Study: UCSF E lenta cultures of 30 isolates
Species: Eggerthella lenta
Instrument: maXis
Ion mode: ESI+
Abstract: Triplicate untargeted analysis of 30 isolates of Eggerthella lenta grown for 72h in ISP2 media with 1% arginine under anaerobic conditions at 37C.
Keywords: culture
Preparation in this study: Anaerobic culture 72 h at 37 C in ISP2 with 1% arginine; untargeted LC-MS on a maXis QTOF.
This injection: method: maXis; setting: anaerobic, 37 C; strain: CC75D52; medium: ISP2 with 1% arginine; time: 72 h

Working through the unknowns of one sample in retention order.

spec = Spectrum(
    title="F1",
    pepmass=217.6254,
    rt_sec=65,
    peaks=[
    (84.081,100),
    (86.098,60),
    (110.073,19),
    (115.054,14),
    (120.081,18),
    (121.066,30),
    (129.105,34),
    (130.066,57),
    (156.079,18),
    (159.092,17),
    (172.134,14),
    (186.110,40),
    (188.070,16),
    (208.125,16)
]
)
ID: No formula scored well. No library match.

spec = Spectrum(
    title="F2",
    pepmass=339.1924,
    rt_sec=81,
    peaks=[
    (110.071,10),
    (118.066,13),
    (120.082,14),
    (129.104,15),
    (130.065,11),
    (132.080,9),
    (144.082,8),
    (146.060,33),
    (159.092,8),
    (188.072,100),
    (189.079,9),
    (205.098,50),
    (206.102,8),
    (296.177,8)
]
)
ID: By mass alone: 132.080 C9H10N+, 130.065 C9H8N+, 120.082 C8H10N+, 118.066 C8H8N+, 110.071 C5H8N3+. No formula scored well. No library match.

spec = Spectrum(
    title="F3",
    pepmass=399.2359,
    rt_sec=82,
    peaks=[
    (84.045,3,"C4H6NO+"),
    (86.097,8,"C5H12N+"),
    (116.073,5),
    (129.066,3,"C5H9N2O2+"),
    (144.083,3),
    (146.060,3,"C9H8NO+"),
    (158.093,6,"C6H12N3O2+"),
    (159.095,2),
    (175.120,7),
    (188.073,17),
    (189.075,3),
    (197.132,8),
    (205.098,10,"C11H13N2O2+ (loss of C6H18N4O3)"),
    (399.236,100,"C17H31N6O5+ (precursor)")
]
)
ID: Tentative composition C17H31N6O5+. (p = 0.67)

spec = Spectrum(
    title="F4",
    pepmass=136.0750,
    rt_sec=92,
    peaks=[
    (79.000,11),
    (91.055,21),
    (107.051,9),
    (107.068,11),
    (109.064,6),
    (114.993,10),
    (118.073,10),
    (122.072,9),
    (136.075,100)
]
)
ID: Tentative composition C8H10NO+. This ion alone may not settle the call.

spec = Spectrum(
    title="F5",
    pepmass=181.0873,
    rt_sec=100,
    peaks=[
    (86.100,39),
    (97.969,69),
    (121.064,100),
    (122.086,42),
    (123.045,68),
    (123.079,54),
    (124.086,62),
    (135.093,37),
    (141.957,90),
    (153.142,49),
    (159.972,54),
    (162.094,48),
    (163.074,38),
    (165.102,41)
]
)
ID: By mass alone: 123.045 C7H7O2+. No formula scored well. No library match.

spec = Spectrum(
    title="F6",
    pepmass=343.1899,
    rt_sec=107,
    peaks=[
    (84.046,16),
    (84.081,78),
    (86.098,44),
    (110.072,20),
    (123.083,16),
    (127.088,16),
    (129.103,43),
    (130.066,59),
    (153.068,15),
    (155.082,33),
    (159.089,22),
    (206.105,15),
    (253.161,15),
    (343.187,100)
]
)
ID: By mass alone: 130.066 C9H8N+, 129.103 C6H13N2O+, 86.098 C5H12N+, 84.081 C5H10N+, 84.046 C4H6NO+. Possible markers: 130.066 (indole methylene), 86.098 (leucine or isoleucine immonium), 84.081 (lysine or pipecolate immonium). No formula scored well. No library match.

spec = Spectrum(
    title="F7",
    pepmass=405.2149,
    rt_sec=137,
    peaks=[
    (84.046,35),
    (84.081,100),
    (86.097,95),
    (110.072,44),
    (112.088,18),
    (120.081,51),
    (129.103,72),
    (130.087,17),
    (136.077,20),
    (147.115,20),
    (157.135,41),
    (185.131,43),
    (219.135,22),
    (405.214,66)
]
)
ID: By mass alone: 157.135 C8H17N2O+, 130.087 C6H12NO2+, 129.103 C6H13N2O+, 120.081 C8H10N+, 86.097 C5H12N+, 84.081 C5H10N+. Possible markers: 120.081 (phenylalanine immonium), 86.097 (leucine or isoleucine immonium), 84.081 (lysine or pipecolate immonium). No formula scored well. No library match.

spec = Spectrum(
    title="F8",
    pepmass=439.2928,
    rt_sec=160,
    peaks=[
    (84.082,10),
    (86.097,69,"C5H12N+"),
    (98.060,16,"C5H8NO+"),
    (120.082,40,"C8H10N+"),
    (128.109,11),
    (129.104,10),
    (183.150,62,"C10H19N2O+"),
    (211.146,100),
    (229.156,94,"C11H21N2O3+"),
    (230.160,12),
    (321.179,10),
    (326.209,86,"C16H28N3O4+ (loss of C6H11NO)"),
    (327.211,18),
    (439.293,50,"C22H39N4O5+ (precursor)")
]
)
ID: Ion C22H39N4O5+, likely [M+H]+ of C22H38N4O5; structure open. Likely class: Polypeptides. (p = 0.94).
Chance of each structure for C22H38N4O5 [M+H]+: CC(C)CC(N)C(=O)N1CCCC1C(=O)N1CCCC1C(=O)NC(CC(C)C)C(=O)O (0.09); CCC(C)C(N)C(=O)N1CCCC1C(=O)N1CCCC1C(=O)NC(CC(C)C)C(=O)O (in silico) (0.07); CCC(C)C(NC(=O)C1CCCN1C(=O)C1CCCN1C(=O)C(N)CC(C)C)C(=O)O (in silico) (0.04); CCC(C)C(N)C(=O)N1CCCC1C(=O)N1CCCC1C(=O)NC(C(=O)O)C(C)CC (in silico) (0.04); other (0.76)

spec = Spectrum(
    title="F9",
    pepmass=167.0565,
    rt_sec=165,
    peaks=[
    (84.960,3),
    (115.003,4,"C4H3O4+ (loss of CH8O2)"),
    (120.084,3),
    (133.015,31),
    (134.017,3),
    (149.045,100,"C5H9O5+ (loss of H2O)"),
    (150.045,10),
    (151.024,19,"C4H7O6+ (loss of CH4)"),
    (152.026,5),
    (167.056,49,"C5H11O6+ (precursor)")
]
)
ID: Tentative composition C5H11O6+. This ion alone may not settle the call. (p = 0.85)

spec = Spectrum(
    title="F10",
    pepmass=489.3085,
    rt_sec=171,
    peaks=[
    (86.097,100,"C5H12N+"),
    (120.081,69,"C8H10N+"),
    (159.093,15,"C10H11N2+"),
    (166.087,15,"C9H12NO2+"),
    (183.150,33,"C10H19N2O+"),
    (211.146,44,"C11H19N2O2+"),
    (227.178,18),
    (229.154,23,"C11H21N2O3+"),
    (245.130,12,"C14H17N2O2+"),
    (263.137,13,"C9H19N4O5+"),
    (279.172,32,"C15H23N2O3+"),
    (324.230,17,"C17H30N3O3+ (loss of C9H11NO2)"),
    (376.225,58),
    (489.309,60,"C26H41N4O5+ (precursor)")
]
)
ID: Ion C26H41N4O5+, likely [M+H]+ of C26H40N4O5; structure open. Likely class: Polypeptides. (p = 0.90)

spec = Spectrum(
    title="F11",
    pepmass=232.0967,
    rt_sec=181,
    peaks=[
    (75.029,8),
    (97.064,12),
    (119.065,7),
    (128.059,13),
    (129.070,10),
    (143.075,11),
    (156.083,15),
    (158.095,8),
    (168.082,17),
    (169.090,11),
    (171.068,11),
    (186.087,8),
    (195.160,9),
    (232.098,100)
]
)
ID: Tentative composition C13H14NO3+.

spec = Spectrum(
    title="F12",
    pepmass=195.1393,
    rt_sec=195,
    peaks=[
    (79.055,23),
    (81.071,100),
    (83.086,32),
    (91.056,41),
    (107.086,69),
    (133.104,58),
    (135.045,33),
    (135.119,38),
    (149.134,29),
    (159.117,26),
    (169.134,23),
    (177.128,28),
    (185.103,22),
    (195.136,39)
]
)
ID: Tentative composition C12H19O2+.

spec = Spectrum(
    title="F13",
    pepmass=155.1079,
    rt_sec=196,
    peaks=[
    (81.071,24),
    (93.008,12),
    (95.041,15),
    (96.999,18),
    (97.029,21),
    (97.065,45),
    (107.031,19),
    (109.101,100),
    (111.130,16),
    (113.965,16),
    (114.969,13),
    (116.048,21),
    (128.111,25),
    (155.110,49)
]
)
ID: By mass alone: 109.101 C8H13+, 97.065 C6H9O+, 97.029 C5H5O2+, 81.071 C6H9+. Tentative formulas, best first: C9H15O2+ (score 0.48, explains 35%). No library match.

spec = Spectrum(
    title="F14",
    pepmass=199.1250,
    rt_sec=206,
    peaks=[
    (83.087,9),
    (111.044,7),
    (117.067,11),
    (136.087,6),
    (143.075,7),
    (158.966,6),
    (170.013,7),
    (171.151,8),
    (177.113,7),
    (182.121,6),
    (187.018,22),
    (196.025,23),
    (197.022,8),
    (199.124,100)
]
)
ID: No formula scored well. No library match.

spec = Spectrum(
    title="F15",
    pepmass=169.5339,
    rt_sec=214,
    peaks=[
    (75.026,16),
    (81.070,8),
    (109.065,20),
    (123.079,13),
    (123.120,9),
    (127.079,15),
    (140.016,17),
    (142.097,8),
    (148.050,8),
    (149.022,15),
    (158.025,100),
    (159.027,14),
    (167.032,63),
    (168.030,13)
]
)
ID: No formula scored well. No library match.

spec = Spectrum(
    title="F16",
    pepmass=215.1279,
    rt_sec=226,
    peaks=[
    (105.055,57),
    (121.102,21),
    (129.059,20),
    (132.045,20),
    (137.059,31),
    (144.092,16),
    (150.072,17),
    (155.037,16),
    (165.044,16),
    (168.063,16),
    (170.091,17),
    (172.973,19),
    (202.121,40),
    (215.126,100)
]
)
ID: By mass alone: 121.102 C9H13+, 105.055 C4H9O3+. No formula scored well. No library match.

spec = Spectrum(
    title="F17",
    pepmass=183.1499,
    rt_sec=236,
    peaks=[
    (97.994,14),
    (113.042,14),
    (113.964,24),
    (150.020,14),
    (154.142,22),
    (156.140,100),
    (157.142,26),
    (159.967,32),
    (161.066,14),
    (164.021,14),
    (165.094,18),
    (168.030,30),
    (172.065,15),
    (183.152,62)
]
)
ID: No formula scored well. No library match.

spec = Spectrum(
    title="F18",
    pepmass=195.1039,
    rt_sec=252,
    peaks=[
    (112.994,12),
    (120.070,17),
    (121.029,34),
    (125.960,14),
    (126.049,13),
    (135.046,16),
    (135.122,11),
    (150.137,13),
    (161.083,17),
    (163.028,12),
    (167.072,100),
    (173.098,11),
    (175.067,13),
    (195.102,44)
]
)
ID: Precursor loses C2H4 to 167.072. No formula scored well. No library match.

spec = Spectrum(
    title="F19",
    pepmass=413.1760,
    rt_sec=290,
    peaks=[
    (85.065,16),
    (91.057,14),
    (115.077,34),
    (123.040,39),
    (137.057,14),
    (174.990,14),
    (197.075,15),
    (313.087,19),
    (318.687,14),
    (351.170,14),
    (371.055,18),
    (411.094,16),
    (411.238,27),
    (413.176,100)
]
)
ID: By mass alone: 85.065 C5H9O+. No formula scored well. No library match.

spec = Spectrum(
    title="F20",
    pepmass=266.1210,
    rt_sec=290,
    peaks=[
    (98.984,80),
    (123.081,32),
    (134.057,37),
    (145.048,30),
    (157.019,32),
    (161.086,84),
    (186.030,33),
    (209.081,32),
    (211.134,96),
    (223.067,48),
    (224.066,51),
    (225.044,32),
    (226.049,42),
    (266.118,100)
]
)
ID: No formula scored well. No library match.

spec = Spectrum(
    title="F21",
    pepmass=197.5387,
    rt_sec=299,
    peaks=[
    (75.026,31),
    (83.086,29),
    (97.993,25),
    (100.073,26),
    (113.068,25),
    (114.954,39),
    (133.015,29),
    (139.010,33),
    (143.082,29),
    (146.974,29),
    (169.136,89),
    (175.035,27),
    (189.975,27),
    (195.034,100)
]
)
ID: No formula scored well. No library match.

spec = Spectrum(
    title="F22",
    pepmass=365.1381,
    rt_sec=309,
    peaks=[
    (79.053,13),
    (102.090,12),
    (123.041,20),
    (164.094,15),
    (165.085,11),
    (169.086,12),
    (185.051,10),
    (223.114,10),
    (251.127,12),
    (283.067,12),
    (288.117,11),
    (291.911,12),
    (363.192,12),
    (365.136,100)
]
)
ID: No formula scored well. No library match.

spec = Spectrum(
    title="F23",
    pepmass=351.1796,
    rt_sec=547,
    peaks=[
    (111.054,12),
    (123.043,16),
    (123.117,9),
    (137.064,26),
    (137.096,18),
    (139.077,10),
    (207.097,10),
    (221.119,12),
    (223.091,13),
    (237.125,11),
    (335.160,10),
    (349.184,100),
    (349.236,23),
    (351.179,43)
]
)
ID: By mass alone: 123.117 C9H15+. No formula scored well. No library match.

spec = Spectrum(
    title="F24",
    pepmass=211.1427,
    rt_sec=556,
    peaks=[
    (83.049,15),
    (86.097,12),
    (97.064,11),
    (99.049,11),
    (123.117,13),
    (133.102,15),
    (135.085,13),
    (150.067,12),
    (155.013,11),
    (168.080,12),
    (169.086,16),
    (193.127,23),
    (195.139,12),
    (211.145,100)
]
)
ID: By mass alone: 123.117 C9H15+, 86.097 C5H12N+. Possible markers: 86.097 (leucine or isoleucine immonium). No formula scored well. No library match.

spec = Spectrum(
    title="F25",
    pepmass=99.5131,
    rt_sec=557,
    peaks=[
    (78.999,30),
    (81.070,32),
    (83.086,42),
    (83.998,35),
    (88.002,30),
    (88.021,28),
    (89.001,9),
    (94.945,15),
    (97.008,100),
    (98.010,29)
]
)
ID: No formula scored well. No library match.

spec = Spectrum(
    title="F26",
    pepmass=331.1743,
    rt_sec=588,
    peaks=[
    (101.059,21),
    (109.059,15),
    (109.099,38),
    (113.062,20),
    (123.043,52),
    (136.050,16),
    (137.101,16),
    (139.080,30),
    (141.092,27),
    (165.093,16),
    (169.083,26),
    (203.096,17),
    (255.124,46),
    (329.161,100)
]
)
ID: By mass alone: 141.092 C8H13O2+. No formula scored well. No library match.

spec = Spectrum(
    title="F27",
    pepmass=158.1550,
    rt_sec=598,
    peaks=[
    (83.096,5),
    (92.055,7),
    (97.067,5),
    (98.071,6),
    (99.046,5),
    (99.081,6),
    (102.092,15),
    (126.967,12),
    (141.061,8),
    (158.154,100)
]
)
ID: Tentative composition C9H20NO+. A better scan would help confirm this.
